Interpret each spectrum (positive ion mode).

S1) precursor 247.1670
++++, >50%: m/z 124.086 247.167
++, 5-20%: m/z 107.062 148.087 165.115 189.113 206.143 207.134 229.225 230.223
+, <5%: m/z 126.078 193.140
Best ion formula, uncertain: C12H19N6+. It comes off at 8.3 min.
Annotated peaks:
  m/z 124.086 C6H10N3+
  m/z 148.087 C8H10N3+ (loss of C4H9N3)
  m/z 189.113 C10H13N4+ (loss of C2H6N2)
  m/z 207.134 C9H15N6+ (loss of C3H4)
  m/z 247.167 C12H19N6+ (precursor)

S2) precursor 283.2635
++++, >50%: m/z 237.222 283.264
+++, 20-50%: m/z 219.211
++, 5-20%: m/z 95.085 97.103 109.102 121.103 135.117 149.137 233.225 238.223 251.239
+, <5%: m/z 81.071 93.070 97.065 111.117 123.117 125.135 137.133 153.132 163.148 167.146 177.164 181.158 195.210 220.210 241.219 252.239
C18H35O2+; most likely C18H34O2 as [M+H]+. No structure assigned. Likely class: Fatty Acyls. It comes off at 8.4 min.
Annotated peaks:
  m/z 93.070 C7H9+
  m/z 95.085 C7H11+
  m/z 97.065 C6H9O+
  m/z 109.102 C8H13+
  m/z 111.117 C8H15+
  m/z 123.117 C9H15+
  m/z 135.117 C10H15+
  m/z 137.133 C10H17+
  m/z 195.210 C14H27+ (loss of C4H8O2)
  m/z 219.211 C16H27+ (loss of C2H8O2)
  m/z 233.225 C17H29+ (loss of CH6O2)
  m/z 237.222 C16H29O+ (loss of C2H6O)
  m/z 283.264 C18H35O2+ (precursor)

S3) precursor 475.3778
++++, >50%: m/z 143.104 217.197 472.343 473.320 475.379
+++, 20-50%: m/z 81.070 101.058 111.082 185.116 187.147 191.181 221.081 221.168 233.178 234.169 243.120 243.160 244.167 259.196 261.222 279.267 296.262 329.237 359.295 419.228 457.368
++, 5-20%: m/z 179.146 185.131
Best ion formula, uncertain: C30H51O4+. It comes off at 8.3 min.

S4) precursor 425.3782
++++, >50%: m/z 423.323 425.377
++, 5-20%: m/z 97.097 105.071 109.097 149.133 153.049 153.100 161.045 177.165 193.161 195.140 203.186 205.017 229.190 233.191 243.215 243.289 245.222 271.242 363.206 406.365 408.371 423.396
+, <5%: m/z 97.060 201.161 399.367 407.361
Best ion formula, uncertain: C30H49O+. A better scan would help confirm this. It comes off at 8.2 min.

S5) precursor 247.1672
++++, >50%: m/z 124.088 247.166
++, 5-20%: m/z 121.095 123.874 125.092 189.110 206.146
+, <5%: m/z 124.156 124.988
Composition C12H19N6+; not identified further. A better scan would help confirm this. It comes off at 8.3 min.
Annotated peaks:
  m/z 124.088 C6H10N3+
  m/z 247.166 C12H19N6+ (precursor)

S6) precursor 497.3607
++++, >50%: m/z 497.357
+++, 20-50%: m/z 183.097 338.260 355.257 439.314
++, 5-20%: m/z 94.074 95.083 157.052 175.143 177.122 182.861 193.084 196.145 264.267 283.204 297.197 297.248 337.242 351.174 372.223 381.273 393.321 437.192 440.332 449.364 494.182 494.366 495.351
Best ion formula, uncertain: C30H50NaO4+. Another ion of the same compound would help confirm this. It comes off at 8.3 min.

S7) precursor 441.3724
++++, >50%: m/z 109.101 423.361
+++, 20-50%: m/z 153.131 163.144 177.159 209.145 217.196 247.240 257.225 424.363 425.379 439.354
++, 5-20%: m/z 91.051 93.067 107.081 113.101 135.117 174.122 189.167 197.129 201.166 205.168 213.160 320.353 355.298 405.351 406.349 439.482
Neutral losses: H2O to 423.361, 2 H2O to 405.351. Tentative formulas, best first: C30H49O2+ (score 0.94, explains 43%). Assuming C30H49O2+: peaks explained: 423.361 C30H47O+, 405.351 C30H45+, 355.298 C25H39O+, 257.225 C19H29+, 247.240 C18H31+, 217.196 C16H25+, 135.117 C10H15+, 109.101 C8H13+. It comes off at 8.2 min.

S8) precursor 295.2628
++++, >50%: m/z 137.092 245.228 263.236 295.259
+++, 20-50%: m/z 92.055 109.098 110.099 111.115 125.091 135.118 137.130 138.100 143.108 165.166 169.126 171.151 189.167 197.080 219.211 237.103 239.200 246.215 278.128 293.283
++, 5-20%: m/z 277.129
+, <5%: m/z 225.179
Neutral losses: CH4O to 263.236, C4H8 to 239.200. Low-mass fragments fit 135.118 C10H15+. It comes off at 8.3 min.

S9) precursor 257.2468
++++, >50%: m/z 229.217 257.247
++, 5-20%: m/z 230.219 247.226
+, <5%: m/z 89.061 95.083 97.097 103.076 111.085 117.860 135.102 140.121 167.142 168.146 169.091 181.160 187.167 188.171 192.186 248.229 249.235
Tentatively Ethyl myristate, CCCCCCCCCCCCCC(=O)OCC or a related isomer (C16H32O2, [M+H]+). Likely class: Fatty Acyls. It comes off at 8.2 min.
Annotated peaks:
  m/z 103.076 C5H11O2+
  m/z 187.167 C11H23O2+ (loss of C5H10)
  m/z 229.217 C14H29O2+ (loss of C2H4)
  m/z 257.247 C16H33O2+ (precursor)
Chance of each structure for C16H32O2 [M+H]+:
  Ethyl myristate, CCCCCCCCCCCCCC(=O)OCC, p=0.69
  none of these, p=0.31

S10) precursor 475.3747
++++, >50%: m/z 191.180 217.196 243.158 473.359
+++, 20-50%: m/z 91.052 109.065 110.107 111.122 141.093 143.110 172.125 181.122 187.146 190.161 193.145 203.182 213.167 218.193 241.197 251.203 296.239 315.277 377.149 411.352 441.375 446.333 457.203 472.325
Best ion formula, uncertain: C30H51O4+. A better scan would help confirm this. It comes off at 8.2 min.

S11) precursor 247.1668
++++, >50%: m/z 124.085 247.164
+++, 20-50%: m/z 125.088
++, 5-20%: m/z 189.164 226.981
Composition C12H19N6+; not identified further. A better scan would help confirm this. It comes off at 8.4 min.
Annotated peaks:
  m/z 124.085 C6H10N3+
  m/z 247.164 C12H19N6+ (precursor)

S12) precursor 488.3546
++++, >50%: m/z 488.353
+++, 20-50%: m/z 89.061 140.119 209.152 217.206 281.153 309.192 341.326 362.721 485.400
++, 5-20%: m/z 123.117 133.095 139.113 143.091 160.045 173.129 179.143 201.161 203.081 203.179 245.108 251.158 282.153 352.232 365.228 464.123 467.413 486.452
Low-mass fragments fit 123.117 C9H15+, 89.061 C4H9O2+. Commonly read as 89.061 (polyethylene glycol unit), though other structures fit. It comes off at 8.3 min.

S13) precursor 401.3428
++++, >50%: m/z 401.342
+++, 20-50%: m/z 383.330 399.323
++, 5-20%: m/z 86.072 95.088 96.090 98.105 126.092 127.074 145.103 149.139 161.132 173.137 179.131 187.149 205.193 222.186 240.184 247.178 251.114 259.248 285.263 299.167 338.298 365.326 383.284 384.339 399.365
Best ion formula, uncertain: C27H45O2+. It comes off at 8.2 min.

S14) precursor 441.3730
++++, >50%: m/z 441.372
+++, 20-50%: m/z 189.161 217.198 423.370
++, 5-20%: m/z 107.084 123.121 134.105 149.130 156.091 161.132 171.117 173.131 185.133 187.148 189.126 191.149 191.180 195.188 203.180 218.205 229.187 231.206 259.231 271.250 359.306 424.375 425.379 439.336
Best ion formula, uncertain: C30H49O2+. It comes off at 8.3 min.

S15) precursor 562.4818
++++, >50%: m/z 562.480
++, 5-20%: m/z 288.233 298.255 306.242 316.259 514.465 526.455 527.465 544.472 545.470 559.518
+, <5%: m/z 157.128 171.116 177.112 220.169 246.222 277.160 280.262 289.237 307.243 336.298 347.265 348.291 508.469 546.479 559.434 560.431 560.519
Tentatively the lipid Cer 35:4;O3 (C35H63NO4, [M+H]+). It comes off at 8.2 min.
Annotated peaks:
  m/z 171.116 C13H15+
  m/z 220.169 C14H22NO+
  m/z 246.222 C17H28N+
  m/z 280.262 C18H34NO+
  m/z 288.233 C19H30NO+
  m/z 298.255 C21H32N+
  m/z 306.242 C19H32NO2+
  m/z 307.243 C23H31+
  m/z 348.291 C22H38NO2+
  m/z 508.469 C32H62NO3+ (loss of C3H2O)
  m/z 514.465 C34H60NO2+ (loss of CH4O2)
  m/z 544.472 C35H62NO3+ (loss of H2O)
  m/z 562.480 C35H64NO4+ (precursor)

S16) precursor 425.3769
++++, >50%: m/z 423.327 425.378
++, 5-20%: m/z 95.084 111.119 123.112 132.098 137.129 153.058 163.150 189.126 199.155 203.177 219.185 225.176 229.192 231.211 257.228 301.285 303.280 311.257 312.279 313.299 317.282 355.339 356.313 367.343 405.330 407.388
Best ion formula, uncertain: C30H49O+. A better scan would help confirm this. It comes off at 8.3 min.

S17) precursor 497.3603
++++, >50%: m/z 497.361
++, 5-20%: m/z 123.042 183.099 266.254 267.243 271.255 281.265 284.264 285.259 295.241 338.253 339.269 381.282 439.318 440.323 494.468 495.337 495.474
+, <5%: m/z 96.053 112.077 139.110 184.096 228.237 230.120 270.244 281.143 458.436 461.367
Best ion formula, uncertain: C30H50NaO4+. Another ion of the same compound would help confirm this. It comes off at 8.2 min.

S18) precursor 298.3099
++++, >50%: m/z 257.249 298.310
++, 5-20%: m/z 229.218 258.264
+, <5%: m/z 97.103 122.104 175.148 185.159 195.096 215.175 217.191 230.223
Best ion formula, uncertain: C19H40NO+. It comes off at 8.3 min.

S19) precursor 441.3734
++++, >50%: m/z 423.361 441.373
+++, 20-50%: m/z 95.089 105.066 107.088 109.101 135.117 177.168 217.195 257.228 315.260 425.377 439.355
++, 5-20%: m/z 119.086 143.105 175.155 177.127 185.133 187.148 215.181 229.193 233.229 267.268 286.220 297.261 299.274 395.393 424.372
Best ion formula, uncertain: C30H49O2+. It comes off at 8.3 min.

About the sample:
Organism: Homo sapiens
MS platform: maXis
Study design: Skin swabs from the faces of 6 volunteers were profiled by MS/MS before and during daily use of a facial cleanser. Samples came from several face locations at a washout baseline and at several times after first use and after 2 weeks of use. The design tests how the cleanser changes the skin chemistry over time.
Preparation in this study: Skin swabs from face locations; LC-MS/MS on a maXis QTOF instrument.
Time: day 14, 0 hours after use
Treatment: Colgate facial cleanser
Material: facial skin swab
Study: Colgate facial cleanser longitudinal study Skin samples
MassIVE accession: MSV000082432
